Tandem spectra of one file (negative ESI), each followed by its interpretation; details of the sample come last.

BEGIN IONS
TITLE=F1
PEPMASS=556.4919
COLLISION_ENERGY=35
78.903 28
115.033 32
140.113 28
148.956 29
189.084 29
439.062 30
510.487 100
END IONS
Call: Best ion formula, uncertain: C33H66NO5-. Much of the strong signal is not assigned to this ion. tR 425 s.

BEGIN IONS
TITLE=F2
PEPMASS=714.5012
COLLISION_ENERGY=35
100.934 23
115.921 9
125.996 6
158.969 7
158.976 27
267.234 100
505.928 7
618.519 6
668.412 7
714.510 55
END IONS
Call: Likely formula C39H74NO8P ([M-H]-, ion C39H73NO8P-). Class: Glycerophospholipids. A better scan would help confirm this. tR 427 s.
Peaks: 125.996 CH5NO4P- | 158.969 CH4O7P- | 267.234 C17H31O2- | 714.510 precursor

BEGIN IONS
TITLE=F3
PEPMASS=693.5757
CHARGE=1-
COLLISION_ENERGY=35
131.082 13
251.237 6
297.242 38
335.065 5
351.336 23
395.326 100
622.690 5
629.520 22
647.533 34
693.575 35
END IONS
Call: Precursor loses C2H6O to 647.533. Ranked ion formulas (unconfirmed): C41H77N2O6- 0.12. tR 425 s.

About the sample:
Source: Homo sapiens
MS platform: Obitrap ID-X Tribrid
Sample metadata: time: 219 days post-mortem; method: HILIC, negative ESI, metabolomics; clinical group: deceased body donor; decomposition stage: Skeletonised; material: tibial bone
Title: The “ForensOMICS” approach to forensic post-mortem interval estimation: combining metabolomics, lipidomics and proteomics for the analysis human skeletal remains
